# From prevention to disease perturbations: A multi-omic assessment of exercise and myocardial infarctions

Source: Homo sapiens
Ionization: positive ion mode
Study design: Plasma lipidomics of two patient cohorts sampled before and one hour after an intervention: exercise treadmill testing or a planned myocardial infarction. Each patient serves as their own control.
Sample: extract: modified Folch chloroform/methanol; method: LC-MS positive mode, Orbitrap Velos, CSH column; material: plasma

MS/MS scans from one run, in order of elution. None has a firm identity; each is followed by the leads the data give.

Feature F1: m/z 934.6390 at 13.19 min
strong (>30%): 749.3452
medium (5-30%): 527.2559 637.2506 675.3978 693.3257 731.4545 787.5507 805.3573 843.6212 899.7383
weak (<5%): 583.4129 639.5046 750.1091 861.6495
Best ion formula, uncertain: C56H88NO10+. A better scan would help confirm this. Much of the strong signal is not assigned to this ion.

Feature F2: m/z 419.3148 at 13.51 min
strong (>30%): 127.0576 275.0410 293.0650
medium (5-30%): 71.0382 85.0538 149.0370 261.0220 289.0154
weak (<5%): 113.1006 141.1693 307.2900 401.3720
Composition C26H43O4+; not identified further. A better scan would help confirm this. Much of the strong signal is not assigned to this ion.

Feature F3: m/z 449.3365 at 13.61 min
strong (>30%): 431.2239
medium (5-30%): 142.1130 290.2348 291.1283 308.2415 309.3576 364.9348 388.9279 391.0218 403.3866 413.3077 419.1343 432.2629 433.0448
Best ion formula, uncertain: C26H45N2O4+. A better scan would help confirm this. Much of the strong signal is not assigned to this ion.

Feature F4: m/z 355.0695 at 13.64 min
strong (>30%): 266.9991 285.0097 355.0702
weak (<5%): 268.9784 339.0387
Likely siloxane background ion. Confidence 0.95.

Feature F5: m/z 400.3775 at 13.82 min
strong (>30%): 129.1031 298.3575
Composition C24H50NO3+; not identified further.

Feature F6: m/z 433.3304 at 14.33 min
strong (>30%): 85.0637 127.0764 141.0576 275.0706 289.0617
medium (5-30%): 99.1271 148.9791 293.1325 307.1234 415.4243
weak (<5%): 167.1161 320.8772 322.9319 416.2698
Best ion formula, uncertain: C27H45O4+. A better scan would help confirm this. Much of the strong signal is not assigned to this ion.

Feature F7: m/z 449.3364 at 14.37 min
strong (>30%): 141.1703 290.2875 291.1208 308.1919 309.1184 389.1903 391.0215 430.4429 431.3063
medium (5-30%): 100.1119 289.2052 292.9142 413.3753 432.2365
Best ion formula, uncertain: C26H45N2O4+. A better scan would help confirm this. Much of the strong signal is not assigned to this ion.

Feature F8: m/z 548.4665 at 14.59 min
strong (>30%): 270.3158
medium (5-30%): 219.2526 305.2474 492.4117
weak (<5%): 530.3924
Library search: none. Tentative formulas, best first: C34H62NO4+ (score 0.54, explains 55%). Under C34H62NO4+: assigned ions: 305.2474 C20H33O2+, 270.3158 C18H40N+.

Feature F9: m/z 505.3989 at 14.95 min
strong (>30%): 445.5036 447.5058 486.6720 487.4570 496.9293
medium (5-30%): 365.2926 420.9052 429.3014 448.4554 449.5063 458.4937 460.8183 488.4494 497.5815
Best ion formula, uncertain: C30H53N2O4+. A better scan would help confirm this. Much of the strong signal is not assigned to this ion.

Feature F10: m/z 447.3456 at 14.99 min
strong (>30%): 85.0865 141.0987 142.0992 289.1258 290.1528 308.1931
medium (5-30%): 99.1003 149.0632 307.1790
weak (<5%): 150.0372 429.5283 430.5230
Best ion formula, uncertain: C28H47O4+. A better scan would help confirm this. Much of the strong signal is not assigned to this ion.

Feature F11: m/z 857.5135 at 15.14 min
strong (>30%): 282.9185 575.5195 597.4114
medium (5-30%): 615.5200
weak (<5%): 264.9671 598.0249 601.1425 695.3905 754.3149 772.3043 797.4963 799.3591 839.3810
Best ion formula, uncertain: C43H79NaO13P+. Likely class: Glycerophospholipids. A better scan would help confirm this. Confidence 0.75.
Peak formulas, by exact mass: 575.5195 C41H67O+ | 615.5200 C36H71O7+

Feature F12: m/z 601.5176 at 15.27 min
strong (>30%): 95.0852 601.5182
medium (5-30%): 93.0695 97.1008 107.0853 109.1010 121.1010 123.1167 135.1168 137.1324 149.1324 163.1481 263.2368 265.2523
Ion C39H69O4+, likely [M+H-H2O]+ of C39H70O5; structure open. Confidence 0.84.
Peak formulas, by exact mass: 93.0695 C7H9+ | 95.0852 C7H11+ | 97.1008 C7H13+ | 107.0853 C8H11+ | 109.1010 C8H13+ | 121.1010 C9H13+ | 123.1167 C9H15+ | 135.1168 C10H15+ | 137.1324 C10H17+ | 149.1324 C11H17+ | 163.1481 C12H19+ | 263.2368 C18H31O+ | 265.2523 C18H33O+ | 601.5182 C39H69O4+ (precursor)

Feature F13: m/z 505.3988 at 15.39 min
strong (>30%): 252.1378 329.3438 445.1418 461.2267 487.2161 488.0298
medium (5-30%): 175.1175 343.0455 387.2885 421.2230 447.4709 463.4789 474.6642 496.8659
Likely siloxane background ion. A better scan would help confirm this. Confidence 0.93.

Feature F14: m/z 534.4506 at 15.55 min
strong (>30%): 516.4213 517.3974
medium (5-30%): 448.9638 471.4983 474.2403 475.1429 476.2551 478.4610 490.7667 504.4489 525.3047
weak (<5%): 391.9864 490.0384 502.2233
Best ion formula, uncertain: C33H60NO4+.

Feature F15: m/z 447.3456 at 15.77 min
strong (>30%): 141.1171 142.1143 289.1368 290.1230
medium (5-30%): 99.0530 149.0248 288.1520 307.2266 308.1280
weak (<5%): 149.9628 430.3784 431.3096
Best ion formula, uncertain: C28H47O4+. A better scan would help confirm this. Much of the strong signal is not assigned to this ion.

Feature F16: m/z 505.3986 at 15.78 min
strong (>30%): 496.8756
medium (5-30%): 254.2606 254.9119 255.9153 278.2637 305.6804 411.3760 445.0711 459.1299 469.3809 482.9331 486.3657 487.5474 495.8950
Likely siloxane background ion. A better scan would help confirm this. Confidence 0.93.

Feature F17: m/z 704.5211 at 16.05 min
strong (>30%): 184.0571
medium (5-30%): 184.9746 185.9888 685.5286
Best ion formula, uncertain: C38H75NO8P+. A better scan would help confirm this.

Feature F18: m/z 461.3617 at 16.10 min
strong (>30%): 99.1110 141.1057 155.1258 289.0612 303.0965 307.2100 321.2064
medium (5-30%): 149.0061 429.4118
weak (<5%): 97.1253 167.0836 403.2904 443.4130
Composition C29H49O4+; not identified further. A better scan would help confirm this. Much of the strong signal is not assigned to this ion.

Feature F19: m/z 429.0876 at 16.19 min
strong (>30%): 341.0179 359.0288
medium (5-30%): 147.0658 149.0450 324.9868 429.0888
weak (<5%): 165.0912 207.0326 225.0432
Likely siloxane background ion. Confidence 0.95.

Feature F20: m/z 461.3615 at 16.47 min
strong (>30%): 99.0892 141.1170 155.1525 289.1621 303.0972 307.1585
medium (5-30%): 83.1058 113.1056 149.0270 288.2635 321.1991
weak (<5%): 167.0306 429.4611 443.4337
Composition C29H49O4+; not identified further. A better scan would help confirm this. Much of the strong signal is not assigned to this ion.

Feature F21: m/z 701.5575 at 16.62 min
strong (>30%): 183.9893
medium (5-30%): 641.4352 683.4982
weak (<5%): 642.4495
Composition C39H78N2O6P+; not identified further. A better scan would help confirm this.

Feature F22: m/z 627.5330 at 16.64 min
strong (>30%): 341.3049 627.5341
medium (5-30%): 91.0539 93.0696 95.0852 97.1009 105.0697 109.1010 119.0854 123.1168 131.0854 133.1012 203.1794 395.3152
Best ion formula, uncertain: C41H71O4+.
Peak formulas, by exact mass: 91.0539 C7H7+ | 93.0696 C7H9+ | 95.0852 C7H11+ | 97.1009 C7H13+ | 105.0697 C8H9+ | 109.1010 C8H13+ | 119.0854 C9H11+ | 123.1168 C9H15+ | 131.0854 C10H11+ | 133.1012 C10H13+ | 203.1794 C15H23+ | 341.3049 C21H41O3+ | 395.3152 C24H43O4+ | 627.5341 C41H71O4+ (precursor)

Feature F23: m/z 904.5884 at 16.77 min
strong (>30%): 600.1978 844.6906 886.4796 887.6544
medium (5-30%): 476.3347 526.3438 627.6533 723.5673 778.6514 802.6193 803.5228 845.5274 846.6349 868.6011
Best ion formula, uncertain: C47H87NO13P+. Much of the strong signal is not assigned to this ion.

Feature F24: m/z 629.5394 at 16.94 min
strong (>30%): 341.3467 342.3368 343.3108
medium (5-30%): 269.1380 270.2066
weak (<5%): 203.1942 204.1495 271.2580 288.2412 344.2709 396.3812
Best ion formula, uncertain: C41H71O4+. What was isolated is the M+2 isotope of that ion.

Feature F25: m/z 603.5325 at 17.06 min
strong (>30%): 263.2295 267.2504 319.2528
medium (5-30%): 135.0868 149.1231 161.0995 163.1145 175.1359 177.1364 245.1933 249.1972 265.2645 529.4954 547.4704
Composition C39H71O4+; not identified further. A better scan would help confirm this. Much of the strong signal is not assigned to this ion.

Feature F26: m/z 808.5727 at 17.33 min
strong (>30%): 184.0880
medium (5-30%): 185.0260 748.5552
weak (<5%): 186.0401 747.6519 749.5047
A weak lead: PC 38:6, C46H80NO8P, [M+H]+. What was isolated is the M+2 isotope of that ion. Confidence 0.61.

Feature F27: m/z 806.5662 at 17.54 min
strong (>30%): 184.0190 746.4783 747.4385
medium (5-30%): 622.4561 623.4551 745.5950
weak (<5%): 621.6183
Best ion formula, uncertain: C46H81NO8P+. A better scan would help confirm this. Much of the strong signal is not assigned to this ion.

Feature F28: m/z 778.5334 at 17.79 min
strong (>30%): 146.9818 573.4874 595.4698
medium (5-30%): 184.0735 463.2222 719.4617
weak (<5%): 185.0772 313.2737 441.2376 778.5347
Best ion formula, uncertain: C42H78NNaO8P+. Likely class: Glycerophospholipids. Confidence 0.51.
Peak formulas, by exact mass: 146.9818 C2H5NaO4P+ | 313.2737 C19H37O3+ | 463.2222 C23H37NaO6P+ | 573.4874 C37H65O4+ | 719.4617 C39H69NaO8P+ (C3H9N lost) | 778.5347 C42H78NNaO8P+ (precursor)

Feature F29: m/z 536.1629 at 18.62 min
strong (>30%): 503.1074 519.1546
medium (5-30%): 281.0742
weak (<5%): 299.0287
Likely siloxane background ion. A better scan would help confirm this. Confidence 0.93.
